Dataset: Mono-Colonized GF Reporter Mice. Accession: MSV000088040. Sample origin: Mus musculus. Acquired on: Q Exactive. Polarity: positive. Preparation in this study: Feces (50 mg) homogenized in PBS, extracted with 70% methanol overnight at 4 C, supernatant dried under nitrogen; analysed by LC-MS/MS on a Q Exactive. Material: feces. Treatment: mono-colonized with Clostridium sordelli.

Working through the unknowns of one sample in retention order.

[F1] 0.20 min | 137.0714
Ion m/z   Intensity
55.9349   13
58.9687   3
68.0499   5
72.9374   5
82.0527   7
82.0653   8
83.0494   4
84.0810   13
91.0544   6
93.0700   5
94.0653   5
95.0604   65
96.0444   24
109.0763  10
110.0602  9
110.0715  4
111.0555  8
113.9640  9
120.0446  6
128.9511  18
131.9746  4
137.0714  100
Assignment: Ion formula probably C7H9N2O+.
Annotated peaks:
- 137.0714: C7H9N2O+ precursor
- 120.0446: C7H6NO+ (NH3 lost)
- 111.0555: C5H7N2O+ (C2H2 lost)
- 110.0602: C6H8NO+ (HCN lost)
- 109.0763: C6H9N2+ (CO lost)
- 96.0444: C5H6NO+ (C2H3N lost)
- 95.0604: C5H7N2+ (C2H2O lost)
- 94.0653: C6H8N+ (HNCO lost)
- 83.0494: C5H7O+ (C2H2N2 lost)
- 82.0653: C5H8N+ (C2HNO lost)
- 68.0499: C4H6N+ (C3H3NO lost)

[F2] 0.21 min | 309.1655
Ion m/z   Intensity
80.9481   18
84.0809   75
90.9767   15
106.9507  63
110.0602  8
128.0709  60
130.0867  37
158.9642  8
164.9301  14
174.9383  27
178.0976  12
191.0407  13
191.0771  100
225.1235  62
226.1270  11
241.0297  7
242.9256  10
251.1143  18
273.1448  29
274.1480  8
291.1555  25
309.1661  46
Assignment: Composition C12H25N2O7+; not identified further.
Annotated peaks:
- 309.1661: C12H25N2O7+ precursor
- 291.1555: C12H23N2O6+ (H2O lost)
- 273.1448: C12H21N2O5+ (2 H2O lost)
- 251.1143: C10H19O7+ (C2H6N2 lost)
- 225.1235: C11H17N2O3+ (CH8O4 lost)
- 130.0867: C6H12NO2+ (C6H13NO5 lost)
- 128.0709: C6H10NO2+ (C6H15NO5 lost)
- 110.0602: C6H8NO+ (C6H17NO6 lost)
- 84.0809: C5H10N+

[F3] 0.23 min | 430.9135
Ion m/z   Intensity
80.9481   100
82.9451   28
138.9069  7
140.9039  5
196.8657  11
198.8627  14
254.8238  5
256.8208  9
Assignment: Likely inorganic or metal-containing ion.

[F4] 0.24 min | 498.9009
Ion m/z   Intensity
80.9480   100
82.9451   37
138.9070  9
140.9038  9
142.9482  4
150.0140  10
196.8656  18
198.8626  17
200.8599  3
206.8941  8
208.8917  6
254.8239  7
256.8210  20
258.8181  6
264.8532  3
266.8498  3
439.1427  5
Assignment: Likely inorganic or metal-containing ion.

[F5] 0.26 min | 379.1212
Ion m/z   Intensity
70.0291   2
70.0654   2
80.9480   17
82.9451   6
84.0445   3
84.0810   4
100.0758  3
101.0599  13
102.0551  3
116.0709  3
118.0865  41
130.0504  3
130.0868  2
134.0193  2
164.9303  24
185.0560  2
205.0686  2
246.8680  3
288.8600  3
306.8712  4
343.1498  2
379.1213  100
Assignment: Fragments with one fitting formula: 130.0504 C5H8NO3+, 118.0865 C5H12NO2+, 116.0709 C5H10NO2+, 102.0551 C4H8NO2+, 84.0810 C5H10N+, 84.0445 C4H6NO+, 70.0654 C4H8N+, 70.0291 C3H4NO+.

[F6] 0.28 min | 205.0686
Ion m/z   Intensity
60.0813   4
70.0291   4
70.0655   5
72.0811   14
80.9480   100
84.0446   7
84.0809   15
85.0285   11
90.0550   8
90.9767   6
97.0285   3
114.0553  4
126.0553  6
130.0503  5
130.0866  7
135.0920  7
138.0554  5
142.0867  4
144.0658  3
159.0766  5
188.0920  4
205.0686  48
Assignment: Fragments with one fitting formula: 126.0553 C6H8NO2+, 84.0809 C5H10N+, 84.0446 C4H6NO+.

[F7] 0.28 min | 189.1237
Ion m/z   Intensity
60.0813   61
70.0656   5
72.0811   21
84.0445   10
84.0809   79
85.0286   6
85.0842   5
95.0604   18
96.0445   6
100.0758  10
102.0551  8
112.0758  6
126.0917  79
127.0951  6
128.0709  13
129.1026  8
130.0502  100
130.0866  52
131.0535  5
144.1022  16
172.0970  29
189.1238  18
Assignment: Likely formula C8H16N2O3 ([M+H]+, ion C8H17N2O3+).
Annotated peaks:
- 189.1238: C8H17N2O3+ precursor
- 172.0970: C8H14NO3+ (NH3 lost)
- 144.1022: C7H14NO2+ (CH3NO lost)
- 130.0866: C6H12NO2+ (C2H5NO lost)
- 130.0502: C5H8NO3+ (C3H9N lost)
- 129.1026: C6H13N2O+ (C2H4O2 lost)
- 128.0709: C6H10NO2+ (C2H7NO lost)
- 126.0917: C7H12NO+ (CH5NO2 lost)
- 112.0758: C6H10NO+ (C2H7NO2 lost)
- 102.0551: C4H8NO2+ (C4H9NO lost)
- 100.0758: C5H10NO+ (C3H7NO2 lost)
- 96.0445: C5H6NO+ (C3H11NO2 lost)
- 95.0604: C5H7N2+ (C3H10O3 lost)
- 85.0286: C4H5O2+ (C4H12N2O lost)
- 84.0809: C5H10N+ (C3H7NO3 lost)
- 84.0445: C4H6NO+ (C4H11NO2 lost)
- 72.0811: C4H10N+ (C4H7NO3 lost)
- 70.0656: C4H8N+ (C4H9NO3 lost)
- 60.0813: C3H10N+ (C5H7NO3 lost)
Possible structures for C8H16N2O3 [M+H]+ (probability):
- N-alpha-acetyllysine, CC(=O)NC(CCCCN)C(=O)O (0.09)
- CC(C)NC(=O)CCC(N)C(=O)O (0.03)
- not listed (0.88)

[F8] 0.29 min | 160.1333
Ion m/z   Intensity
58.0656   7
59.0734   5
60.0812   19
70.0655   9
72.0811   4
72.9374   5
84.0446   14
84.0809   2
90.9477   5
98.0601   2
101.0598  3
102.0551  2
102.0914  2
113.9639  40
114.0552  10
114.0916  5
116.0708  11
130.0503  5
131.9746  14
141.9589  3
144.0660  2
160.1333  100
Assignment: Composition C8H18NO2+; not identified further.

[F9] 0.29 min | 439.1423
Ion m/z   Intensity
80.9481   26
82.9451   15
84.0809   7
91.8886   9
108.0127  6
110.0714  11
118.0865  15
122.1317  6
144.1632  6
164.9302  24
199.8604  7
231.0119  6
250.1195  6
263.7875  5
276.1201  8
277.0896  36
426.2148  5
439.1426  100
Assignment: Losses from the precursor: C6H10O5 to 277.0896. Fragments with one fitting formula: 118.0865 C5H12NO2+, 110.0714 C5H8N3+, 84.0809 C5H10N+.

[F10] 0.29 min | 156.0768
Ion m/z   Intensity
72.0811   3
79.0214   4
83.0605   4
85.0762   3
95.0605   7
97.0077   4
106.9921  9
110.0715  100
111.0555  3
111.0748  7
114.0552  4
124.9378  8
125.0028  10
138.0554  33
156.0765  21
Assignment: [M+H]+ of C6H9N3O2, probably histidine, NC(Cc1c[nH]cn1)C(=O)O.
Annotated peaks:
- 156.0765: C6H10N3O2+ precursor
- 114.0552: C5H8NO2+ (CH2N2 lost)
- 110.0715: C5H8N3+ histidine immonium
- 95.0605: C5H7N2+ (CH3NO2 lost)
Possible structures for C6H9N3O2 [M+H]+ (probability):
- histidine, NC(Cc1c[nH]cn1)C(=O)O (0.72)
- not listed (0.28)

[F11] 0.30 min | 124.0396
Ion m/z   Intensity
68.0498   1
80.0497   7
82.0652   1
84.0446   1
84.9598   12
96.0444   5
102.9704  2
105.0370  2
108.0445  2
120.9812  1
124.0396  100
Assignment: [M+H]+ of C6H5NO2, probably nicotinic acid, O=C(O)c1cccnc1.

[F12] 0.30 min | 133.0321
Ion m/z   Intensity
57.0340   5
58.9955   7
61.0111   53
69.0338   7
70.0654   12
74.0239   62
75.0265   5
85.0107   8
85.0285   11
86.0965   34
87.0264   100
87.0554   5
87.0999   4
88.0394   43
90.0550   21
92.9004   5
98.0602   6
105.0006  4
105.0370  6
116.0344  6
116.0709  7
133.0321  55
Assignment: Losses from the precursor: CH2O2 to 87.0264, CH4S to 85.0285. Fragments with one fitting formula: 85.0285 C4H5O2+, 69.0338 C4H5O+, 57.0340 C3H5O+.

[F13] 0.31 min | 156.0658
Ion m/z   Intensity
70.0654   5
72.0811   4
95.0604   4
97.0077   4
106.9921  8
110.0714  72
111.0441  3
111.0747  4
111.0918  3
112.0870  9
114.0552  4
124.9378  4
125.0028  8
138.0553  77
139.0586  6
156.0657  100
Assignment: Ion formula probably C7H10NO3+. This spectrum alone may not be enough to confirm it.

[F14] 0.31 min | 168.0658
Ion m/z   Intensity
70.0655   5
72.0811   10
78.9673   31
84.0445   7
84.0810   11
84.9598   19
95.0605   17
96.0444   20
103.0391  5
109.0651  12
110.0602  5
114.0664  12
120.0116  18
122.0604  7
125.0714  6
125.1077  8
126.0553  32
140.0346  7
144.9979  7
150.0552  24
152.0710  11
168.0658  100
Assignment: Likely formula C8H9NO3 ([M+H]+, ion C8H10NO3+).

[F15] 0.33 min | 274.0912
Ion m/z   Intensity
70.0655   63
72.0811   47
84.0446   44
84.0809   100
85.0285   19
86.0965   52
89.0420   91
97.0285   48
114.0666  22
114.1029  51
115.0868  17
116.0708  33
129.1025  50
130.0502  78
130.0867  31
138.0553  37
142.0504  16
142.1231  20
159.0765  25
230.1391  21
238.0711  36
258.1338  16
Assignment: Ion formula probably C11H16NO7+. A better scan would help confirm this.
Annotated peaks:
- 238.0711: C11H12NO5+ (2 H2O lost)
- 142.1231: C8H16NO+ (C3O6 lost)
- 142.0504: C6H8NO3+ (C5H8O4 lost)
- 138.0553: C7H8NO2+ (C4H8O5 lost)
- 130.0867: C6H12NO2+ (C5H4O5 lost)
- 130.0502: C5H8NO3+ (C6H8O4 lost)
- 116.0708: C5H10NO2+ (C6H6O5 lost)
- 97.0285: C5H5O2+ (C6H11NO5 lost)
- 86.0965: C5H12N+ (C6H4O7 lost)
- 85.0285: C4H5O2+ (C7H11NO5 lost)
- 84.0809: C5H10N+ (C6H6O7 lost)
- 84.0446: C4H6NO+ (C7H10O6 lost)
- 72.0811: C4H10N+
- 70.0655: C4H8N+

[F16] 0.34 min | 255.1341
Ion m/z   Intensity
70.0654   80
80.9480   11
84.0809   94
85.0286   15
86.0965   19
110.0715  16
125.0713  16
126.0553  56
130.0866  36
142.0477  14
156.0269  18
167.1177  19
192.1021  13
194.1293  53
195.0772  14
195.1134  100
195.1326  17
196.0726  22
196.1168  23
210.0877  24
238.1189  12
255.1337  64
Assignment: Likely formula C12H18N2O4 ([M+H]+, ion C12H19N2O4+). Class: Carboxylic acids and derivatives. A better scan would help confirm this.
Annotated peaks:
- 255.1337: C12H19N2O4+ precursor
- 196.0726: C10H12O4+•
- 195.1134: C10H15N2O2+ (C2H4O2 lost)
- 195.0772: C9H11N2O3+ (C3H8O lost)
- 192.1021: C11H14NO2+ (CH5NO2 lost)
- 167.1177: C9H15N2O+ (C3H4O3 lost)
- 130.0866: C6H12NO2+ (C6H7NO2 lost)
- 126.0553: C6H8NO2+ (C6H11NO2 lost)
- 125.0713: C6H9N2O+ (C6H10O3 lost)
- 86.0965: C5H12N+ (C7H7NO4 lost)
- 85.0286: C4H5O2+ (C8H14N2O2 lost)
- 84.0809: C5H10N+ (C7H9NO4 lost)
- 70.0654: C4H8N+ (C8H11NO4 lost)
Possible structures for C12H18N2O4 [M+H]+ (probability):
- Pyridosine, Cc1cc(=O)c(O)cn1CCCCC(N)C(=O)O (0.30)
- Cc1c(O)c(=O)ccn1CCCCC(N)C(=O)O (0.06)
- NC(CCCC[n+]1cc([O-])cc(CO)c1)C(=O)O (0.05)
- Furosine, NC(CCCCNCC(=O)c1ccco1)C(=O)O (0.03)
- not listed (0.56)

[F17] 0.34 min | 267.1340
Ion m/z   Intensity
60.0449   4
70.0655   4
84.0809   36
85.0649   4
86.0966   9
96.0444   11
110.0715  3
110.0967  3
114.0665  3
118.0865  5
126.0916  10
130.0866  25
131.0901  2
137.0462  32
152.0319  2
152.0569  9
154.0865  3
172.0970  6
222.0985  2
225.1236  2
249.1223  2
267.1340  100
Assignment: Composition C13H19N2O4+; not identified further. A better scan would help confirm this.
Annotated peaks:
- 267.1340: C13H19N2O4+ precursor
- 225.1236: C11H17N2O3+ (C2H2O lost)
- 172.0970: C8H14NO3+ (C5H5NO lost)
- 154.0865: C8H12NO2+ (C5H7NO2 lost)
- 130.0866: C6H12NO2+ (C7H7NO2 lost)
- 126.0916: C7H12NO+ (C6H7NO3 lost)
- 118.0865: C5H12NO2+ (C8H7NO2 lost)
- 110.0967: C7H12N+ (C6H7NO4 lost)
- 96.0444: C5H6NO+ (C8H13NO3 lost)
- 86.0966: C5H12N+ (C8H7NO4 lost)
- 85.0649: C5H9O+ (C8H10N2O3 lost)
- 84.0809: C5H10N+ (C8H9NO4 lost)
- 70.0655: C4H8N+ (C9H11NO4 lost)
- 60.0449: C2H6NO+
Possible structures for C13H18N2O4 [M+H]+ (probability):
- CC(=O)NC(CCCCn1ccc(=O)cc1)C(=O)O (in silico) (0.10)
- CC(=O)NC(CCCC[n+]1cccc(O)c1)C(=O)[O-] (in silico) (0.03)
- not listed (0.87)

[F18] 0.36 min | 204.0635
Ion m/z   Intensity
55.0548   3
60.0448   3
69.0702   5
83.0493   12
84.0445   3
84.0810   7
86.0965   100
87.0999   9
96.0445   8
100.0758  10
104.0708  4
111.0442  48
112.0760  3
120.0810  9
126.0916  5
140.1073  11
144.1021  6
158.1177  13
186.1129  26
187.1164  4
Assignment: Fragments with one fitting formula: 120.0810 C8H10N+, 84.0810 C5H10N+, 69.0702 C5H9+.

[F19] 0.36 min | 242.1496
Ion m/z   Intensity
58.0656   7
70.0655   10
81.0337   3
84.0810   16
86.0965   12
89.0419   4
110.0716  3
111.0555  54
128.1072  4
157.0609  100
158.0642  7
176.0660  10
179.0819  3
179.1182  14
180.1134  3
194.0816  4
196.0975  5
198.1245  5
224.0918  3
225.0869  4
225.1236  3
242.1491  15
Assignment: [M+H]+ of C11H19N3O3; best candidate, uncertain: leuhistin, CC(C)CC(N)C(O)(Cc1c[nH]cn1)C(=O)O.
Annotated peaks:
- 242.1491: C11H20N3O3+ precursor
- 198.1245: C9H16N3O2+ (C2H4O lost)
- 196.0975: C10H14NO3+ (CH6N2 lost)
- 179.1182: C10H15N2O+ (CH5NO2 lost)
- 157.0609: C6H9N2O3+ (C5H11N lost)
- 128.1072: C7H14NO+ (C4H6N2O2 lost)
- 111.0555: C5H7N2O+ (C6H13NO2 lost)
- 86.0965: C5H12N+ (C6H8N2O3 lost)
- 84.0810: C5H10N+ (C6H10N2O3 lost)
- 70.0655: C4H8N+ (C7H12N2O3 lost)
- 58.0656: C3H8N+ (C8H12N2O3 lost)
Possible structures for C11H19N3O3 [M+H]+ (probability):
- leuhistin, CC(C)CC(N)C(O)(Cc1c[nH]cn1)C(=O)O (0.69)
- not listed (0.31)

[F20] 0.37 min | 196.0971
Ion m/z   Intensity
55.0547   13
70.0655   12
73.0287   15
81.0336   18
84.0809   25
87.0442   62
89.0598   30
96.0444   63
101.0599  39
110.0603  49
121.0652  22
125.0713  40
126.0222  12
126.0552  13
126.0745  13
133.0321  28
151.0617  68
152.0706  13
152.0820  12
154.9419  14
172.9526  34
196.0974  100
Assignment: Likely formula C10H13NO3 ([M+H]+, ion C10H14NO3+).
Annotated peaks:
- 196.0974: C10H14NO3+ precursor
- 152.0706: C8H10NO2+ (C2H4O lost)
- 126.0552: C6H8NO2+ (C4H6O lost)
- 121.0652: C8H9O+ (C2H5NO2 lost)
- 110.0603: C6H8NO+ (C4H6O2 lost)
- 101.0599: C5H9O2+ (C5H5NO lost)
- 96.0444: C5H6NO+ (C5H8O2 lost)
- 89.0598: C4H9O2+ (C6H5NO lost)
- 87.0442: C4H7O2+ (C6H7NO lost)
- 84.0809: C5H10N+ (C5H4O3 lost)
- 81.0336: C5H5O+ (C5H9NO2 lost)
- 73.0287: C3H5O2+ (C7H9NO lost)
- 70.0655: C4H8N+ (C6H6O3 lost)
- 55.0547: C4H7+ (C6H7NO3 lost)

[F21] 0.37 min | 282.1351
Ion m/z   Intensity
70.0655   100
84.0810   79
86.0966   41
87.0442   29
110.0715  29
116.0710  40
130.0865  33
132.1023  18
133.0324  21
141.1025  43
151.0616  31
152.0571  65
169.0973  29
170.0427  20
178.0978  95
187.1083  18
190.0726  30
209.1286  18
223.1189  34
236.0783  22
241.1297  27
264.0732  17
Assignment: Fragments with one fitting formula: 132.1023 C6H14NO2+, 130.0865 C6H12NO2+, 116.0710 C5H10NO2+, 87.0442 C4H7O2+, 86.0966 C5H12N+, 84.0810 C5H10N+, 70.0655 C4H8N+.

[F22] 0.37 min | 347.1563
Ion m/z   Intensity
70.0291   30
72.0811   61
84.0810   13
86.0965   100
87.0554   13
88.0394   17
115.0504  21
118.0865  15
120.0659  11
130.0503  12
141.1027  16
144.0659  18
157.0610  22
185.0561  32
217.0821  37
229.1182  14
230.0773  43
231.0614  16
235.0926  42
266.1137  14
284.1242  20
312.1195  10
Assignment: Likely formula C13H22N4O7 ([M+H]+, ion C13H23N4O7+).
Annotated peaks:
- 312.1195: C13H18N3O6+ (H2O + NH3 lost)
- 284.1242: C12H18N3O5+ (CH5NO2 lost)
- 266.1137: C12H16N3O4+ (CH7NO3 lost)
- 235.0926: C8H15N2O6+ (C5H8N2O lost)
- 231.0614: C8H11N2O6+ (C5H12N2O lost)
- 230.0773: C8H12N3O5+ (C5H11NO2 lost)
- 229.1182: C10H17N2O4+ (C3H6N2O3 lost)
- 217.0821: C8H13N2O5+ (C5H10N2O2 lost)
- 185.0561: C7H9N2O4+ (C6H14N2O3 lost)
- 157.0610: C6H9N2O3+ (C7H14N2O4 lost)
- 144.0659: C6H10NO3+
- 141.1027: C7H13N2O+
- 130.0503: C5H8NO3+
- 120.0659: C4H10NO3+
- 118.0865: C5H12NO2+
- 115.0504: C4H7N2O2+
- 88.0394: C3H6NO2+
- 87.0554: C3H7N2O+
- 86.0965: C5H12N+
- 84.0810: C5H10N+
- 72.0811: C4H10N+
- 70.0291: C3H4NO+
Possible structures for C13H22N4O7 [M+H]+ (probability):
- Asp-Asn-Val, CC(C)C(NC(=O)C(CC(N)=O)NC(=O)C(N)CC(=O)O)C(=O)O (0.07)
- Asn-Asp-Val, CC(C)C(NC(=O)C(CC(=O)O)NC(=O)C(N)CC(N)=O)C(=O)O (0.06)
- not listed (0.87)
